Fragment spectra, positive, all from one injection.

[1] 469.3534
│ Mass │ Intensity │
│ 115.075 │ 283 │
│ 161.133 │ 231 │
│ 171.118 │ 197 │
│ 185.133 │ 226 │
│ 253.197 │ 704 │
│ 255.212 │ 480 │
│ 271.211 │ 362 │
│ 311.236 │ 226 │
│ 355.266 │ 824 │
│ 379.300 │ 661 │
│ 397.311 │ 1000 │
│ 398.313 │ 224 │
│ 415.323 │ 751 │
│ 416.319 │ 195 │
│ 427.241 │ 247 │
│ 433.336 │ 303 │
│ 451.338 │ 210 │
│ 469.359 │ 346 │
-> Likely formula C27H48O6 ([M+H]+, ion C27H49O6+). Retention time: 240 s.

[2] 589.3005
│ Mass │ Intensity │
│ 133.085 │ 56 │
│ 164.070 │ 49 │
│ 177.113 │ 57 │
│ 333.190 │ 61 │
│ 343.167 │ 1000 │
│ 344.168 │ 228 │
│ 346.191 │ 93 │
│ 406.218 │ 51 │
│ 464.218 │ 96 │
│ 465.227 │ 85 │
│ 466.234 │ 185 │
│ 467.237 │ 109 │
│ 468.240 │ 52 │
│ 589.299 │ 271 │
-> Tentatively C=CC1=C(C)C(CC2=NC(=Cc3[nH]c(CC4NC(=O)C(C)=C4CC)c(C)c3CCC(=O)O)C(CCC(=O)O)=C2C)NC1=O (C33H40N4O6, [M+H]+). Confidence 0.61. Retention time: 242 s.
Assigned peaks: 589.299 = C33H41N4O6+ precursor | 466.234 = C26H32N3O5+ | 465.227 = C28H33O6+ | 464.218 = C26H30N3O5+ | 406.218 = C29H28NO+ | 346.191 = C22H24N3O+ | 164.070 = C9H10NO2+
Possible structures for C33H40N4O6 [M+H]+ (probability): C=CC1=C(C)C(CC2=NC(=Cc3[nH]c(CC4NC(=O)C(C)=C4CC)c(C)c3CCC(=O)O)C(CCC(=O)O)=C2C)NC1=O (61%) | not listed (39%)

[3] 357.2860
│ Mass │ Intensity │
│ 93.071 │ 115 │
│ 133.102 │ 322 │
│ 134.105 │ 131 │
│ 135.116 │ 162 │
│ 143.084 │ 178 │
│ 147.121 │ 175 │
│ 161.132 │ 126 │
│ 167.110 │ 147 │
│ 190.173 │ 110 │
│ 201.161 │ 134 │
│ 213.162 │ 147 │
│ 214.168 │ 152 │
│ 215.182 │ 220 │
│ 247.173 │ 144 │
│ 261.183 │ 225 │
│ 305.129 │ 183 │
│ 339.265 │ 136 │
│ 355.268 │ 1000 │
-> Fragments with one fitting formula: 161.132 C12H17+, 135.116 C10H15+, 133.102 C10H13+, 93.071 C7H9+. Formula: undetermined. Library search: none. Retention time: 242 s.

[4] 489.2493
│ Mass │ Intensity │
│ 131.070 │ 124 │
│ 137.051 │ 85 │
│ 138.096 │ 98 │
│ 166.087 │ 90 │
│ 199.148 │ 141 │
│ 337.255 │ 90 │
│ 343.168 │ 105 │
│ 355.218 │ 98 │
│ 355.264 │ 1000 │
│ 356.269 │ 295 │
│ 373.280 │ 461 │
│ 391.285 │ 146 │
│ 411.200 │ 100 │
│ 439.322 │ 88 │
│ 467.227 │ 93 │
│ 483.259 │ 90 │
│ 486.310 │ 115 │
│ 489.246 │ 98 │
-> Likely formula C24H40O8S ([M+H]+, ion C24H41O8S+). This scan alone may not settle the call. Confidence 0.72. Retention time: 242 s.
Assigned peaks: 489.246 = C24H41O8S+ precursor | 411.200 = C21H31O8+ (C3H10S lost) | 391.285 = C24H39O4+ (H2O4S lost) | 355.264 = C21H39O2S+ | 337.255 = C21H37OS+ | 199.148 = C15H19+ | 131.070 = C6H11O3+

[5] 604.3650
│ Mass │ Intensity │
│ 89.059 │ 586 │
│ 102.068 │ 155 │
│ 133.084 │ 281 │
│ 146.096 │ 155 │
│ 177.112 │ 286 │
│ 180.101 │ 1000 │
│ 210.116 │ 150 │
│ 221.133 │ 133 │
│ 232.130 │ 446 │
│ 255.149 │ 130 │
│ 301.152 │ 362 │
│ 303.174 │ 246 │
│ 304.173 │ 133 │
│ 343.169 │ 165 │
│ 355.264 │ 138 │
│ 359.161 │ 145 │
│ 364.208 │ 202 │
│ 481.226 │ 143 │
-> Fragments with one fitting formula: 146.096 C10H12N+, 89.059 C4H9O2+. Formula: undetermined. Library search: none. Retention time: 243 s.

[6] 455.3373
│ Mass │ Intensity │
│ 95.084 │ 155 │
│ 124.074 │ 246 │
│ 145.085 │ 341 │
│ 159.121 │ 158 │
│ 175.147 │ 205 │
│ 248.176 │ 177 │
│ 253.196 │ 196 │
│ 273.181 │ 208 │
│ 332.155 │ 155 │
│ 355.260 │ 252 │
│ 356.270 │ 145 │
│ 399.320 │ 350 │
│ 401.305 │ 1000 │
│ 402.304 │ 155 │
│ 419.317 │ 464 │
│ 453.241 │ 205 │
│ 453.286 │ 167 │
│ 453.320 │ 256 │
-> Losses from the precursor: 3 H2O to 401.305. Formula: undetermined. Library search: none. Retention time: 244 s.

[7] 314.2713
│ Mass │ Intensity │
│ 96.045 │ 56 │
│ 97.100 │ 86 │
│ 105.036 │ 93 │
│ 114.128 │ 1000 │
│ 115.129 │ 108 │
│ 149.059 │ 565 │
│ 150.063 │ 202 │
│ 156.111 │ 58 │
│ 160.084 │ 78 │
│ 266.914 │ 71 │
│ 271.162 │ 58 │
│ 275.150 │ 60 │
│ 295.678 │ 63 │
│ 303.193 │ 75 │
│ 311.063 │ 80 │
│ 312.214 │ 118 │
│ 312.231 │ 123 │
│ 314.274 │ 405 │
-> Best ion formula, uncertain: C18H36NO3+. Retention time: 245 s.

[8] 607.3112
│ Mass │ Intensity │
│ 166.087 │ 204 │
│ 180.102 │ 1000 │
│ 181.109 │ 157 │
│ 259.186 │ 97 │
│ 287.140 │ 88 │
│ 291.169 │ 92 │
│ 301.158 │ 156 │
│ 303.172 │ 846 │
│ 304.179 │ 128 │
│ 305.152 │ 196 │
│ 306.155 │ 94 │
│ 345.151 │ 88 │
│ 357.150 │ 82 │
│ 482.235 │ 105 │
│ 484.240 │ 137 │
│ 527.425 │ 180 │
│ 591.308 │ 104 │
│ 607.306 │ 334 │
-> Best ion formula, uncertain: C33H43N4O7+. This scan alone may not settle the call. Confidence 0.87. Retention time: 245 s.
Assigned peaks: 607.306 = C33H43N4O7+ precursor | 482.235 = C31H32NO4+ | 357.150 = C24H21O3+ | 345.151 = C23H21O3+ | 304.179 = C20H22N3+ | 303.172 = C17H23N2O3+ | 301.158 = C22H21O+ | 291.169 = C16H23N2O3+ | 287.140 = C16H19N2O3+ | 180.102 = C10H14NO2+

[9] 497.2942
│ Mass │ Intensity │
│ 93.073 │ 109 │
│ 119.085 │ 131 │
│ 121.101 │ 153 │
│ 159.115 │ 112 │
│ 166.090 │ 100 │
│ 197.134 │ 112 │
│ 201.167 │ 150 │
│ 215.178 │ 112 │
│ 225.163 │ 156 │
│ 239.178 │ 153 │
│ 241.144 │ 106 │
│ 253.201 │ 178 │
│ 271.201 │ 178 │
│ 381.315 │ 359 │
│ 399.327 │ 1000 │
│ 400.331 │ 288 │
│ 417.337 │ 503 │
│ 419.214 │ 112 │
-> [M+H-2H2O]+ of C27H48O8S; probably 5b-Cyprinol sulfate, CC(CCCC(CO)COS(=O)(=O)O)C1CCC2C3C(O)CC4CC(O)CCC4(C)C3CC(O)C12C or a near isomer. Likely class: Steroids and steroid derivatives. Confidence 0.73. Retention time: 246 s.
Assigned peaks: 417.337 = C27H45O3+ (SO3 lost) | 399.327 = C27H43O2+ (H2O4S lost) | 241.144 = C13H21O4+ | 239.178 = C18H23+ | 225.163 = C17H21+ | 215.178 = C16H23+ | 201.167 = C12H25S+ | 121.101 = C9H13+ | 119.085 = C9H11+

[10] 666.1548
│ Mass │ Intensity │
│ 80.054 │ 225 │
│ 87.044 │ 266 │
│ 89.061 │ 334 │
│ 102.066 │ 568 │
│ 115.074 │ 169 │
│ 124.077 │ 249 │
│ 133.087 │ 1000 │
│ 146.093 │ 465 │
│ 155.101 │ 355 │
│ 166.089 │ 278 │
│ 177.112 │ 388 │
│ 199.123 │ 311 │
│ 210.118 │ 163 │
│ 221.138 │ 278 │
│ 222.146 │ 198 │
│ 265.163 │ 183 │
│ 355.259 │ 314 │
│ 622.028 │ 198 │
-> Fragments with one fitting formula: 133.087 C6H13O3+, 89.061 C4H9O2+, 87.044 C4H7O2+. Formula: undetermined. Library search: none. Retention time: 247 s.

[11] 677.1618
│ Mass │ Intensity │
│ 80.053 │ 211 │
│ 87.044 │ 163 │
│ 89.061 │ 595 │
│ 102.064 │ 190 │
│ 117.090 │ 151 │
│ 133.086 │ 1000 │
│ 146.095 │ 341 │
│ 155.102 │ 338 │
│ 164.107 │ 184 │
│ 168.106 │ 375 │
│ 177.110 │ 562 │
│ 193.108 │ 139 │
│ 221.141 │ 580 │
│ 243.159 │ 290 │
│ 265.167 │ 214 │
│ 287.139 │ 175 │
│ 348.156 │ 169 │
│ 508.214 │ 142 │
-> Fragments with one fitting formula: 89.061 C4H9O2+, 87.044 C4H7O2+. Formula: undetermined. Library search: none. Retention time: 248 s.

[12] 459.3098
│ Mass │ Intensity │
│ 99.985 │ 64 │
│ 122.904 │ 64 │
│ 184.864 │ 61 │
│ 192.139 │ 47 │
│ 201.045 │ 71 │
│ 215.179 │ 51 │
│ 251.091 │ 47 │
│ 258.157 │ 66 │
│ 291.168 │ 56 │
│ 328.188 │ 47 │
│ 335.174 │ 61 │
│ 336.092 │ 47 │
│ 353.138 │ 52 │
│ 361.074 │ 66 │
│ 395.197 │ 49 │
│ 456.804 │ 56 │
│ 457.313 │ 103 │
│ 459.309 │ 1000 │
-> Best ion formula, uncertain: C26H44NaO5+. This ion alone may not settle the call. Retention time: 249 s.

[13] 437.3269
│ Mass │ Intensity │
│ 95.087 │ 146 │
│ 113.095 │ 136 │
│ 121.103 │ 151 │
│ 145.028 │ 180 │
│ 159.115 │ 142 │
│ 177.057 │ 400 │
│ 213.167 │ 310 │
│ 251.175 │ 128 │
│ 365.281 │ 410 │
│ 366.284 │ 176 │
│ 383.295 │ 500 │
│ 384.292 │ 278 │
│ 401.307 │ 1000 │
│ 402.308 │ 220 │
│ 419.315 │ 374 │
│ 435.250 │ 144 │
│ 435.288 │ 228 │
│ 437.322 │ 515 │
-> Losses from the precursor: H2O to 419.315, 2 H2O to 401.307, 3 H2O to 383.295. Formula candidates: C26H45O5+ (score 0.92, explains 45%). Assuming C26H45O5+: assigned ions: 419.315 C26H43O4+, 401.307 C26H41O3+, 383.295 C26H39O2+, 365.281 C26H37O+, 145.028 C9H5O2+, 113.095 C7H13O+. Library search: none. Retention time: 250 s.

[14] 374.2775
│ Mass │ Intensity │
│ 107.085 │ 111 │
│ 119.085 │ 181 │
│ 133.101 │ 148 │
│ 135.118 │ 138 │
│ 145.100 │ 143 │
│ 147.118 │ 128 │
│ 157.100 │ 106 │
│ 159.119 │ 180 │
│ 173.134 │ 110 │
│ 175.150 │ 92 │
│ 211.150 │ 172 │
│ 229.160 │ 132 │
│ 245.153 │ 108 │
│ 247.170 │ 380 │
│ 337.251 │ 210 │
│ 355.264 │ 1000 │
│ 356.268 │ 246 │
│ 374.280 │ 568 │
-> Fragments with one fitting formula: 147.118 C11H15+, 145.100 C11H13+, 135.118 C10H15+, 133.101 C10H13+, 119.085 C9H11+, 107.085 C8H11+. Formula: undetermined. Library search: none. Retention time: 250 s.

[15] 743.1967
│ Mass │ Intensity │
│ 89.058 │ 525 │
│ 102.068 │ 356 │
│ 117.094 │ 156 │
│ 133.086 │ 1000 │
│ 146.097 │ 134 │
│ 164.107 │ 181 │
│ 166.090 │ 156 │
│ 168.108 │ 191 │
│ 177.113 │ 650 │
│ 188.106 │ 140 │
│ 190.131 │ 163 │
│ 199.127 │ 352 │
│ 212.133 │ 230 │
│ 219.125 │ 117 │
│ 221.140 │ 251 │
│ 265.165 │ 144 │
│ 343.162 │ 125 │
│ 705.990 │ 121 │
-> Fragments with one fitting formula: 164.107 C10H14NO+, 146.097 C10H12N+. Formula: undetermined. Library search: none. Retention time: 252 s.

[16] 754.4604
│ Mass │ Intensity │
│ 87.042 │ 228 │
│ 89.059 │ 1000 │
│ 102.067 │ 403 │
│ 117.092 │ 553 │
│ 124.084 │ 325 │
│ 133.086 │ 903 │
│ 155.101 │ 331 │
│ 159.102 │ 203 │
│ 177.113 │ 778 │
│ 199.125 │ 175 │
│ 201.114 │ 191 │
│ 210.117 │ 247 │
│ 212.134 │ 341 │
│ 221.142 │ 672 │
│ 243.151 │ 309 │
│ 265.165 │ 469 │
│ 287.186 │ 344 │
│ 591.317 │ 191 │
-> Fragments with one fitting formula: 159.102 C8H15O3+, 133.086 C6H13O3+, 89.059 C4H9O2+. Formula: undetermined. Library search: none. Retention time: 252 s.

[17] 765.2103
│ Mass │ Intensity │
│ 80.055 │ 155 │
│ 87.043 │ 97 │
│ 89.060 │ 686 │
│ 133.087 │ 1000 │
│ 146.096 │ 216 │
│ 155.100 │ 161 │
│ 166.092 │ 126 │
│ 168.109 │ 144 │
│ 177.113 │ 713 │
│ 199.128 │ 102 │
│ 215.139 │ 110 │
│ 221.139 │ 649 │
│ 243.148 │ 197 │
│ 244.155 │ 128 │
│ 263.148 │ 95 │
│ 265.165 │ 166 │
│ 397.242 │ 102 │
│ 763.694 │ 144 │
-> Fragments with one fitting formula: 146.096 C10H12N+, 89.060 C4H9O2+, 87.043 C4H7O2+. Formula: undetermined. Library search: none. Retention time: 253 s.

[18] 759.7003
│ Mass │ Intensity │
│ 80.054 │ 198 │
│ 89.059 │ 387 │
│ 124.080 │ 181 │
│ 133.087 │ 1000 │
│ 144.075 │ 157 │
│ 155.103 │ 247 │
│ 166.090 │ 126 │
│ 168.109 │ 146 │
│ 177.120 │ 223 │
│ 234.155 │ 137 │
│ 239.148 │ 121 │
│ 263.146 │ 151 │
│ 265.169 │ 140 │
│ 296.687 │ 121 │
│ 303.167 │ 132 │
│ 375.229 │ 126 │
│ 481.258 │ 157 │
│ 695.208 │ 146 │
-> Fragments with one fitting formula: 133.087 C6H13O3+, 89.059 C4H9O2+. Formula: undetermined. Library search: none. Retention time: 253 s.

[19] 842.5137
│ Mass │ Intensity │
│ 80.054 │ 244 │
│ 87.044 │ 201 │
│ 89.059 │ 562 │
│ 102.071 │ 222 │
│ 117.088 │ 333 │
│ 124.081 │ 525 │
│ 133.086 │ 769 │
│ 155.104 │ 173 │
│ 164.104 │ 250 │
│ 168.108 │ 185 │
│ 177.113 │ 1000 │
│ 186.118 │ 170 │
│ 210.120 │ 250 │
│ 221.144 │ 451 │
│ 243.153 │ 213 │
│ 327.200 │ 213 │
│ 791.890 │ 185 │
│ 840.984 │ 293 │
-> Fragments with one fitting formula: 133.086 C6H13O3+, 89.059 C4H9O2+, 87.044 C4H7O2+. Formula: undetermined. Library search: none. Retention time: 257 s.

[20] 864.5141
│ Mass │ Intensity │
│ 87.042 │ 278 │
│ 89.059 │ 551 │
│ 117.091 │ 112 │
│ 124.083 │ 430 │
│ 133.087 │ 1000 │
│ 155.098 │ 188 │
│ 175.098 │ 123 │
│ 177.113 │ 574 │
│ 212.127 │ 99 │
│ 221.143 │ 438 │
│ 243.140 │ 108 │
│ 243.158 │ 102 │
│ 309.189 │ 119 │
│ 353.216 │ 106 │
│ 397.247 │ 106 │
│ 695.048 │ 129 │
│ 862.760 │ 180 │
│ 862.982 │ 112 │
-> Fragments with one fitting formula: 133.087 C6H13O3+, 89.059 C4H9O2+. Formula: undetermined. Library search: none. Retention time: 257 s.

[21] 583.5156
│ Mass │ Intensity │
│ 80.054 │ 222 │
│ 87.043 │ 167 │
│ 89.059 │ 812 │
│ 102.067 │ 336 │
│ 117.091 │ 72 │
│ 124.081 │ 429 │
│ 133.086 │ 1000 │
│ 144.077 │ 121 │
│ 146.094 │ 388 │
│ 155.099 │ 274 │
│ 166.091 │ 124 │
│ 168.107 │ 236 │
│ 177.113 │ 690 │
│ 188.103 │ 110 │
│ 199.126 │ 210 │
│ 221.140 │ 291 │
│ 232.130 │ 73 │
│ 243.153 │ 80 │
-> Fragments with one fitting formula: 89.059 C4H9O2+, 87.043 C4H7O2+. Formula: undetermined. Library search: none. Retention time: 258 s.

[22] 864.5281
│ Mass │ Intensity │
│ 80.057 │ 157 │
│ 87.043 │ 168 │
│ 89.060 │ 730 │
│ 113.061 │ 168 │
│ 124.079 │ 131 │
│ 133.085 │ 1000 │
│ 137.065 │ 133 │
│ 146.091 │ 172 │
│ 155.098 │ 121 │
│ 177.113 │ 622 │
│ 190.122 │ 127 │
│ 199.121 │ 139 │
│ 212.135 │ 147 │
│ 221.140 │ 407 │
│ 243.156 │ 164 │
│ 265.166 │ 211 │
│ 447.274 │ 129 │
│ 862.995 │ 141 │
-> Fragments with one fitting formula: 113.061 C6H9O2+, 89.060 C4H9O2+, 87.043 C4H7O2+. Formula: undetermined. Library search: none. Retention time: 258 s.

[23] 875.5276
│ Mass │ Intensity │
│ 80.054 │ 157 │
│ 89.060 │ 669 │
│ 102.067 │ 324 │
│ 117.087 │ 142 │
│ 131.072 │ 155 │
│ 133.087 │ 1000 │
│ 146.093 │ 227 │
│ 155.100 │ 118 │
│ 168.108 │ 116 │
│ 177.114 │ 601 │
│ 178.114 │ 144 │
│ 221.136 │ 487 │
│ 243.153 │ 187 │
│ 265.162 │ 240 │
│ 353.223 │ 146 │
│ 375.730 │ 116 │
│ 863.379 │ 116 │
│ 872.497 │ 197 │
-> Fragments with one fitting formula: 89.060 C4H9O2+. Formula: undetermined. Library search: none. Retention time: 258 s.

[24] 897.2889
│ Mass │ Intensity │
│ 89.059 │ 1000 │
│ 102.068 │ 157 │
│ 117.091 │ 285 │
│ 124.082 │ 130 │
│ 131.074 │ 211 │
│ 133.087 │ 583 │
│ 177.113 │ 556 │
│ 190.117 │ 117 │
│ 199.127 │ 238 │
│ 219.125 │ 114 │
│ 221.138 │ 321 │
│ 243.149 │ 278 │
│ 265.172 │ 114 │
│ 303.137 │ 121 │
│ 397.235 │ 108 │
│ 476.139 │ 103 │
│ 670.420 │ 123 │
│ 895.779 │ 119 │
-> Fragments with one fitting formula: 133.087 C6H13O3+, 89.059 C4H9O2+. Formula: undetermined. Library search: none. Retention time: 259 s.

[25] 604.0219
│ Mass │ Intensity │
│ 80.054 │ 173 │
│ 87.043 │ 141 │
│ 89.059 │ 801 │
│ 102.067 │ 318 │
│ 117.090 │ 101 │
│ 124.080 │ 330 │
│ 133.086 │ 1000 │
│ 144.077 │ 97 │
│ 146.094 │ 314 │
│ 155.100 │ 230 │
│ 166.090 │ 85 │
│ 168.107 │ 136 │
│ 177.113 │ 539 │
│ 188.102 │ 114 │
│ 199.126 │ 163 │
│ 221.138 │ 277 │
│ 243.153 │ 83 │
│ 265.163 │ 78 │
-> Fragments with one fitting formula: 89.059 C4H9O2+, 87.043 C4H7O2+. Formula: undetermined. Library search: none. Retention time: 259 s.

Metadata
Organism: Homo sapiens
Acquired on: impact
Clinical group: healthy
Time: day 6
Method: C18 reverse phase, ESI positive, Maxis Impact HD
Extract: ethanol-water (9:1)
Material: feces
Project: Malawi Legume Study
